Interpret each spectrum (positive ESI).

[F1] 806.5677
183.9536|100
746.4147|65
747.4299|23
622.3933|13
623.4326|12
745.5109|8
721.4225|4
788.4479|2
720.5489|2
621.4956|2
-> Tentative composition C46H81NO8P+. This scan alone may not settle the call. Some main peaks are unassigned, so the spectrum may be mixed. Retention time: 1076 s.

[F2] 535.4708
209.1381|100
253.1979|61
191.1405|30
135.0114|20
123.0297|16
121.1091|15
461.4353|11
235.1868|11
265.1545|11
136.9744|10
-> Ion formula C34H63O4+; adduct and structure open. This scan alone may not settle the call. Some main peaks are unassigned, so the spectrum may be mixed. Retention time: 1077 s.

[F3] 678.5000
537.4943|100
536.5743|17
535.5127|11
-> Tentative composition C44H69ClNO2+. This scan alone may not settle the call. Retention time: 1080 s.

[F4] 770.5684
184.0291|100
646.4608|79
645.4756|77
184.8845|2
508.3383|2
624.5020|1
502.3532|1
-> Tentative composition C43H81NO8P+. Retention time: 1086 s.

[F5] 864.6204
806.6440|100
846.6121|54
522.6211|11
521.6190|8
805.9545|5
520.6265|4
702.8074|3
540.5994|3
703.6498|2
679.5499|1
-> Tentative composition C46H88NO13+. The selected precursor is its M+2 isotope peak. Retention time: 1096 s.

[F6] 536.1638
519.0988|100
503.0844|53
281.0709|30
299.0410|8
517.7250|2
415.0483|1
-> Reads as siloxane background ion. This scan alone may not settle the call. Retention time: 1103 s.

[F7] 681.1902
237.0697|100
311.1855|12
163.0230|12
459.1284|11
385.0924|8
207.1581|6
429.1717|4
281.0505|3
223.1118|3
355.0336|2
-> Candidate ion formulas, none certain: C33H33N2O14+ (90% of fragment height). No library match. Retention time: 1107 s.

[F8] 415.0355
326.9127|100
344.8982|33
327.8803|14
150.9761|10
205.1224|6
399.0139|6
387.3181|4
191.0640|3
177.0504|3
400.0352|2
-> Reads as inorganic or metal-containing ion. This scan alone may not settle the call. Retention time: 1108 s.

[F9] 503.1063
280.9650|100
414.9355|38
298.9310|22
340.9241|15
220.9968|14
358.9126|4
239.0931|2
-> Reads as inorganic or metal-containing ion. Retention time: 1111 s.

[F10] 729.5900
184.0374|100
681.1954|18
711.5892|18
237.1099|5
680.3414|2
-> A weak lead: SM 36:2;O2, C41H81N2O6P, [M+H]+. This scan alone may not settle the call. Retention time: 1113 s.
Peaks: 184.0374 C4H11NO5P+

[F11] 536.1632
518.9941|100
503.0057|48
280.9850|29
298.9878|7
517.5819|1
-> Reads as siloxane background ion. This scan alone may not settle the call. Retention time: 1123 s.

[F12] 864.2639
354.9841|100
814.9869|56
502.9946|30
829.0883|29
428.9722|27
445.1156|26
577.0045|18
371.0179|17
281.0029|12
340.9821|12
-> Reads as siloxane background ion. This scan alone may not settle the call. Retention time: 1127 s.

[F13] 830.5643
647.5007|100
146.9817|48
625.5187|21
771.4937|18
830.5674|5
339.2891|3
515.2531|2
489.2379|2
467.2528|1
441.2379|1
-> C46H82NNaO8P+; most likely C46H82NO8P as [M+Na]+. No structure assigned. Class: Glycerophospholipids. Retention time: 1128 s.
Peaks: 146.9817 C2H5NaO4P+; 625.5187 C41H69O4+; 771.4937 C43H73NaO8P+ (loss of C3H9N); 830.5674 precursor

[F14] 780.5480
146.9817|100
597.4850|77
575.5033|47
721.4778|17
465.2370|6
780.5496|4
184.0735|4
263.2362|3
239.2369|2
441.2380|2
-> C42H80NNaO8P+; most likely C42H80NO8P as [M+Na]+. No structure assigned. Class: Glycerophospholipids. Retention time: 1141 s.
Peaks: 146.9817 C2H5NaO4P+; 465.2370 C23H39NaO6P+; 575.5033 C37H67O4+; 721.4778 C39H71NaO8P+ (loss of C3H9N); 780.5496 precursor

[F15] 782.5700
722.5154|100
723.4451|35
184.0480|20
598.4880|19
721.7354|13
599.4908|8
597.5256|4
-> Tentative composition C44H81NO8P+. This scan alone may not settle the call. Retention time: 1143 s.

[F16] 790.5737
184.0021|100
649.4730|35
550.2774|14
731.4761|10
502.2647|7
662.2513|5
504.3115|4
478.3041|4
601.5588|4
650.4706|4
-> C46H81NO7P+; most likely C46H80NO7P as [M+H]+. No structure assigned. This scan alone may not settle the call. Retention time: 1148 s.

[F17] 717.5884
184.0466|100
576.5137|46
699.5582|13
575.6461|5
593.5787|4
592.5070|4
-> Ion formula C40H82N2O6P+; adduct and structure open. This scan alone may not settle the call. Retention time: 1158 s.

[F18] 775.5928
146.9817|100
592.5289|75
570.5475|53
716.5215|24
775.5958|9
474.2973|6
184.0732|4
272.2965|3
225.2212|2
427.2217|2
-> Tentative composition C42H84N2O8P+. This scan alone may not settle the call. Retention time: 1160 s.
Peaks: 474.2973 C24H45NO6P+; 592.5289 C37H70NO4+ (loss of C5H14NO4P); 716.5215 C39H75NO8P+ (loss of C3H9N); 775.5958 precursor

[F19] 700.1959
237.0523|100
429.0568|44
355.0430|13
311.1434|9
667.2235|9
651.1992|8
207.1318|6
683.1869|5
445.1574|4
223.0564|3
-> Reads as siloxane background ion. This scan alone may not settle the call. Retention time: 1164 s.

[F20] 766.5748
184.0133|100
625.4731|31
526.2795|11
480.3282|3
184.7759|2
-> Tentative composition C44H81NO7P+. Class: Glycerophospholipids. This scan alone may not settle the call. Retention time: 1172 s.

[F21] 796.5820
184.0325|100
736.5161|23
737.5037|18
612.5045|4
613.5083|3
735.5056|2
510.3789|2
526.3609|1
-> Tentative composition C45H83NO8P+. This scan alone may not settle the call. Retention time: 1177 s.

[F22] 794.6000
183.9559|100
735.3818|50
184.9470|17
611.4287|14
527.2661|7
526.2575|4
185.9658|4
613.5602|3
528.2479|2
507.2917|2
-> Tentative composition C46H85NO7P+. This scan alone may not settle the call. Retention time: 1185 s.
Peaks: 611.4287 C34H62NO6P+•

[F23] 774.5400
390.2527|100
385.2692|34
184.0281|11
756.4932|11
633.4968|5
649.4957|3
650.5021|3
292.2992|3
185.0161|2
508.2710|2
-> Tentative composition C45H77NO7P+. This scan alone may not settle the call. Retention time: 1188 s.
Peaks: 184.0281 C8H9O3P+•

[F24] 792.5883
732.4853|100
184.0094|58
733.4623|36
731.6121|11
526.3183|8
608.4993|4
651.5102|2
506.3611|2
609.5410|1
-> Tentative composition C46H83NO7P+. Some main peaks are unassigned, so the spectrum may be mixed. Retention time: 1192 s.

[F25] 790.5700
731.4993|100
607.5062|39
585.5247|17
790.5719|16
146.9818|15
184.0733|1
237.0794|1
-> C44H82NNaO7P+; most likely C44H82NO7P as [M+Na]+. No structure assigned. Class: Glycerophospholipids. Retention time: 1193 s.
Peaks: 146.9818 C2H5NaO4P+; 585.5247 C39H69O3+; 731.4993 C41H73NaO7P+ (loss of C3H9N); 790.5719 precursor

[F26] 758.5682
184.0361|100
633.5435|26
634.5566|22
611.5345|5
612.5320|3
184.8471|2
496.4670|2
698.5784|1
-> A weak lead: PC 34:2, C42H80NO8P, [M+H]+. This scan alone may not settle the call. Retention time: 1198 s.
Peaks: 184.0361 C4H11NO5P+; 633.5435 C40H73O5+ (loss of C2H8NO3P)

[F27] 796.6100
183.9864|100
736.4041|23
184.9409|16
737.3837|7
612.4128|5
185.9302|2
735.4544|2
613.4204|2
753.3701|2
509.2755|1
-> Tentative composition C46H85NO7P+. The selected precursor is its M+2 isotope peak. Retention time: 1198 s.

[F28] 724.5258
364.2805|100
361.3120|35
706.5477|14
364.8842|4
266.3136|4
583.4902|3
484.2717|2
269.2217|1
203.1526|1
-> Tentative composition C41H75NO7P+. This scan alone may not settle the call. Retention time: 1203 s.

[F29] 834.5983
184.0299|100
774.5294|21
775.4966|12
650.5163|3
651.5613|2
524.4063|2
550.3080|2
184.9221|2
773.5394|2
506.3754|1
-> Tentative composition C48H85NO8P+. This scan alone may not settle the call. Retention time: 1204 s.

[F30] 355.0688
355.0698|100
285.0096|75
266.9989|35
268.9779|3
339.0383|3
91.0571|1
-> Reads as siloxane background ion. Retention time: 1212 s.

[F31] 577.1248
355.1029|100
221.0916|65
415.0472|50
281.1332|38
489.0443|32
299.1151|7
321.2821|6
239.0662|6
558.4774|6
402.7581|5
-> Reads as siloxane background ion. This scan alone may not settle the call. Retention time: 1214 s.

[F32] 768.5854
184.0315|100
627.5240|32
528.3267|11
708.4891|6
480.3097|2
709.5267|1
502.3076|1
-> Tentative composition C44H83NO7P+. This scan alone may not settle the call. Retention time: 1224 s.

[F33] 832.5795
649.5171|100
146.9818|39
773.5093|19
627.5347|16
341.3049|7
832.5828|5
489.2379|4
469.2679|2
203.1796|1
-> A weak lead: PC 38:4, C46H84NO8P, [M+Na]+. Retention time: 1234 s.
Peaks: 146.9818 C2H5NaO4P+; 341.3049 C21H41O3+; 489.2379 C25H39NaO6P+; 627.5347 C41H71O4+; 773.5093 C43H75NaO8P+ (loss of C3H9N); 832.5828 precursor

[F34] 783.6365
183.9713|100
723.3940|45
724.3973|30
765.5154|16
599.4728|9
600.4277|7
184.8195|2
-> Tentative composition C45H88N2O6P+. This scan alone may not settle the call. Some main peaks are unassigned, so the spectrum may be mixed. Retention time: 1238 s.

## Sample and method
MS platform: LTQ Velos ETD
Preparation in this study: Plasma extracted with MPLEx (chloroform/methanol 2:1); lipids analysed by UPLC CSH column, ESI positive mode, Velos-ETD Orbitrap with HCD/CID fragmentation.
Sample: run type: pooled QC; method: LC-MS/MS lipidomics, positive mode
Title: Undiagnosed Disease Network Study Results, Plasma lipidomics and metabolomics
